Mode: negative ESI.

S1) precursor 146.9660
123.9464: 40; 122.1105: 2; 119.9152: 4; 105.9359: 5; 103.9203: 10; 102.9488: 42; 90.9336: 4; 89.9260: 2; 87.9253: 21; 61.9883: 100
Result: Reads as inorganic or metal-containing ion. The spectrum may be mixed. tR 315 s. CE 57.

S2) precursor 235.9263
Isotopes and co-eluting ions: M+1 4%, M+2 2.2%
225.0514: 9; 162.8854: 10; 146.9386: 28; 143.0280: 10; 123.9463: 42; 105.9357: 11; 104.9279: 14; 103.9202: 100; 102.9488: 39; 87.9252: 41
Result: Reads as inorganic or metal-containing ion. tR 316 s. CE 57.

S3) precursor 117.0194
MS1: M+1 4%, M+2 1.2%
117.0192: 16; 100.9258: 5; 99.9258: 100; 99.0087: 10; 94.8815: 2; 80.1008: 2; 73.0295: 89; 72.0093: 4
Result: [M-H]- of C4H6O4, probably Succinic acid, O=C(O)CCC(=O)O. tR 316 s. CE 57.

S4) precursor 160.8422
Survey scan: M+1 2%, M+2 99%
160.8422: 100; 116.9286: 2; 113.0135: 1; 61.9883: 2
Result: Reads as inorganic or metal-containing ion. A better scan would help confirm this. tR 316 s. CE 57.

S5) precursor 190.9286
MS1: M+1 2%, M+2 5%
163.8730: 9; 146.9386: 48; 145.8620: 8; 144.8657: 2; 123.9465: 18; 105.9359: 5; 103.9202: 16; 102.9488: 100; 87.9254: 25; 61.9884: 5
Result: Reads as inorganic or metal-containing ion. tR 317 s. CE 57.

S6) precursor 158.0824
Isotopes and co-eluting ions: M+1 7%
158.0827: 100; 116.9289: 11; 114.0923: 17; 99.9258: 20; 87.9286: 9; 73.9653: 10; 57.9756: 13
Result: C7H12NO3-; most likely C7H13NO3 as [M-H]-. No structure assigned. tR 317 s. CE 57.

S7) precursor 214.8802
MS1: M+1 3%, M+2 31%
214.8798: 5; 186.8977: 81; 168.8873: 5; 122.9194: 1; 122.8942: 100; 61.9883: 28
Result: Reads as inorganic or metal-containing ion. tR 318 s. CE 57.

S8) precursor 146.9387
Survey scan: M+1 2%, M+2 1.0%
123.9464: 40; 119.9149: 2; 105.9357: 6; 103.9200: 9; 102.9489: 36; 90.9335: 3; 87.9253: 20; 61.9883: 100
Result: Reads as inorganic or metal-containing ion. tR 318 s. CE 57.

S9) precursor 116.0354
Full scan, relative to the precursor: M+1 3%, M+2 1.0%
116.0354: 29 [C4H6NO3- (precursor)]; 99.9258: 100; 99.0089: 15 [C4H3O3-]; 98.0248: 52 [C4H4NO2-]; 89.0146: 14; 88.0402: 7 [C3H6NO2-]; 82.1088: 4; 73.0295: 81 [C3H5O2-]; 72.0455: 36 [C3H6NO-]; 70.0299: 7 [C3H4NO-]
Result: Ion formula C4H6NO3-; adduct and structure open. tR 318 s. CE 57.

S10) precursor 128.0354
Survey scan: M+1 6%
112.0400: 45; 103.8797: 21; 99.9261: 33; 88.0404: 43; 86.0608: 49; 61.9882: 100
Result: Ion formula probably C5H6NO3-. tR 318 s. CE 57.

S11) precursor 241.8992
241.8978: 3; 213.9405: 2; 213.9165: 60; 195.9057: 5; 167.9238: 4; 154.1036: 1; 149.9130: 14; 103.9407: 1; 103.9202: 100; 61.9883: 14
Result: Reads as inorganic or metal-containing ion. tR 319 s. CE 57.

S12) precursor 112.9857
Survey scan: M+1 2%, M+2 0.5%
112.9856: 4 [C2F3O2- (precursor)]; 68.9958: 100 [CF3-]
Result: [M-H]- of C2HF3O2; best candidate, uncertain: Trifluoroacetic acid, O=C(O)C(F)(F)F. Class: Carboxylic acids and derivatives. A better scan would help confirm this. tR 319 s. CE 57.
Candidates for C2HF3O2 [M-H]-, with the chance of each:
  Trifluoroacetic acid, O=C(O)C(F)(F)F, p=0.65
  2,2-difluoro-2-hydroxyacetyl fluoride, O=C(F)C(O)(F)F, p=0.04
  none of these, p=0.31

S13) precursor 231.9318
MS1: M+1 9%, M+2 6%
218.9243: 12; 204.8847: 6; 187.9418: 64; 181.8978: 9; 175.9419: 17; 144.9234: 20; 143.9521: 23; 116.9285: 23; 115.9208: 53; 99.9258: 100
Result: Reads as inorganic or metal-containing ion. tR 319 s. CE 57.

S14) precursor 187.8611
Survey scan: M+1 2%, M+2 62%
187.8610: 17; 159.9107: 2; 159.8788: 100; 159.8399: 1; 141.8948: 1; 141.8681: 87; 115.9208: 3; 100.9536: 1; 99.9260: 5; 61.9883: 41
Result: Reads as inorganic or metal-containing ion. tR 320 s. CE 57.

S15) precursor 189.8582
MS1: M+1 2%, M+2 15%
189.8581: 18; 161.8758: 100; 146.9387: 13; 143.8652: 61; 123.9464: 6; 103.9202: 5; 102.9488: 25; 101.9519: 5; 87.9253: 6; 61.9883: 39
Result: Reads as inorganic or metal-containing ion. tR 320 s. CE 57.

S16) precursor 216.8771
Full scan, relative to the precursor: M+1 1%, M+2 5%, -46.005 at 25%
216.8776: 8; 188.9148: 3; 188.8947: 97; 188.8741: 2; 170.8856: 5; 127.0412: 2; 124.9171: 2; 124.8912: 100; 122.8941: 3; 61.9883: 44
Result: Reads as inorganic or metal-containing ion. tR 320 s. CE 57.

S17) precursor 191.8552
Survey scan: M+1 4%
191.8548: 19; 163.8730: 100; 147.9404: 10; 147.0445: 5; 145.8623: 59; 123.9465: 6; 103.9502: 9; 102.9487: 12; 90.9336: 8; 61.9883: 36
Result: Reads as inorganic or metal-containing ion. tR 320 s. CE 57.

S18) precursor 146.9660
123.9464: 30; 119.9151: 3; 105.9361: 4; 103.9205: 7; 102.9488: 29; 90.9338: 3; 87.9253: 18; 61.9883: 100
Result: Reads as inorganic or metal-containing ion. The spectrum may be mixed. tR 321 s. CE 57.

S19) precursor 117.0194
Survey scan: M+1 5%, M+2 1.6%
117.0194: 18 [C4H5O4- (precursor)]; 104.9072: 2; 100.9258: 6; 99.9259: 95; 99.0088: 8 [C4H3O3-]; 93.9474: 2; 73.0295: 100 [C3H5O2-]
Result: [M-H]- of C4H6O4, probably Succinic acid, O=C(O)CCC(=O)O. tR 321 s. CE 57.
Candidates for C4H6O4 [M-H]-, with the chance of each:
  Succinic acid, O=C(O)CCC(=O)O, p=0.75
  none of these, p=0.25

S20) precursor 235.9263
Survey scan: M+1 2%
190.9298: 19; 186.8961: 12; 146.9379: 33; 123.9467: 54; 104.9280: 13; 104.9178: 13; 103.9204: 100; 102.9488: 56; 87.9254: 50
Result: Reads as inorganic or metal-containing ion. tR 321 s. CE 57.

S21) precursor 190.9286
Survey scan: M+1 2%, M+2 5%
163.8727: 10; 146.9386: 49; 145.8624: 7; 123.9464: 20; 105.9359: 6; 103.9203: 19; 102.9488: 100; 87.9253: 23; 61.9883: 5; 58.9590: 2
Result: Reads as inorganic or metal-containing ion. tR 321 s. CE 57.

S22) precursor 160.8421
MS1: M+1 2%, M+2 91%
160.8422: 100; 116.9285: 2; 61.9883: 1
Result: Reads as inorganic or metal-containing ion. A better scan would help confirm this. tR 322 s. CE 57.

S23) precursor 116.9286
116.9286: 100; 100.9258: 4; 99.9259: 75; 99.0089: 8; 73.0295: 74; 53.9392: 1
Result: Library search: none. No confident formula. The spectrum may be mixed. tR 322 s. CE 57.

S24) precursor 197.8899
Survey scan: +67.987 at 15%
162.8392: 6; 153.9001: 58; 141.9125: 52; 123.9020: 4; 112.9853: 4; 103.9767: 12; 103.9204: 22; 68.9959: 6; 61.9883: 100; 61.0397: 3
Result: Reads as inorganic or metal-containing ion. tR 322 s. CE 57.

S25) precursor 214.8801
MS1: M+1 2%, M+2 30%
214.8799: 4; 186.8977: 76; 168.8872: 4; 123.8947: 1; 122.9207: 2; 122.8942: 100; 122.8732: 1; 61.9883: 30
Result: Reads as inorganic or metal-containing ion. tR 322 s. CE 57.

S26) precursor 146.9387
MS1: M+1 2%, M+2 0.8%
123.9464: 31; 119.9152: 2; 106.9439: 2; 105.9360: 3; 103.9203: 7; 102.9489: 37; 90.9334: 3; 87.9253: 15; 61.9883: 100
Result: Reads as inorganic or metal-containing ion. tR 323 s. CE 57.

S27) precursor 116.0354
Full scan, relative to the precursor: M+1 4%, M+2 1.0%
116.0354: 15 [C4H6NO3- (precursor)]; 99.9258: 100; 99.0087: 8 [C4H3O3-]; 98.0248: 46 [C4H4NO2-]; 89.0146: 14; 88.0405: 4 [C3H6NO2-]; 73.0295: 67 [C3H5O2-]; 72.0455: 29 [C3H6NO-]
Result: Ion formula C4H6NO3-; adduct and structure open. tR 323 s. CE 57.

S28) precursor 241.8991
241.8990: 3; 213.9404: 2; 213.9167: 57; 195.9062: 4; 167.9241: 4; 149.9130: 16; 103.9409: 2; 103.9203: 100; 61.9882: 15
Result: Reads as inorganic or metal-containing ion. tR 324 s. CE 57.

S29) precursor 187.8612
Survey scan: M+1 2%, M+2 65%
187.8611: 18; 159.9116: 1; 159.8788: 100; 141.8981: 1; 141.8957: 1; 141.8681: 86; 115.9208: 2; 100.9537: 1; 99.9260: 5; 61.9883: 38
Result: Reads as inorganic or metal-containing ion. tR 324 s. CE 57.

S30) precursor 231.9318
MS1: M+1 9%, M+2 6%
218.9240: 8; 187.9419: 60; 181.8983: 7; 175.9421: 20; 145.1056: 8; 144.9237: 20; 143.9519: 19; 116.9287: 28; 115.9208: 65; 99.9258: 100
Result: Reads as inorganic or metal-containing ion. tR 325 s. CE 57.

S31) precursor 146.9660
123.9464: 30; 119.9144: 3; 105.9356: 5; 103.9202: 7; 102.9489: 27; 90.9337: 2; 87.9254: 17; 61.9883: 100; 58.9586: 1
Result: Reads as inorganic or metal-containing ion. The spectrum may be mixed. tR 325 s. CE 57.

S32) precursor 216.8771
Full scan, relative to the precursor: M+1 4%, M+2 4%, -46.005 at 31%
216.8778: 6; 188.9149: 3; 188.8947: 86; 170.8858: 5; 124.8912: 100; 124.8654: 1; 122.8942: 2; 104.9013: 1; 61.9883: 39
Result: Reads as inorganic or metal-containing ion. tR 325 s. CE 57.

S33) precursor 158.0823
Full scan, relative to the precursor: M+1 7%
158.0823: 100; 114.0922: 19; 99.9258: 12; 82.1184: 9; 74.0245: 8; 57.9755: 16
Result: C7H12NO3-; most likely C7H13NO3 as [M-H]-. No structure assigned. tR 326 s. CE 57.

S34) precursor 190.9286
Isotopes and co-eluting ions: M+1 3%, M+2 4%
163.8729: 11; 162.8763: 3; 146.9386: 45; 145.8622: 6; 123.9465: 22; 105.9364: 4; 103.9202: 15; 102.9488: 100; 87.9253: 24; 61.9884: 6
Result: Reads as inorganic or metal-containing ion. tR 326 s. CE 57.

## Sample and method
Study organism: Eggerthella lenta
Mass spectrometer: Thermo Q Exactive HF hybrid Orbitrap
This injection: time: 44; chromatography: HILIC; ACQUITY UPLC BEH Amide (150 x 2.1mm,1.7um); material: Bacterial culture supernatant; strain: c; arg group: HR
Study: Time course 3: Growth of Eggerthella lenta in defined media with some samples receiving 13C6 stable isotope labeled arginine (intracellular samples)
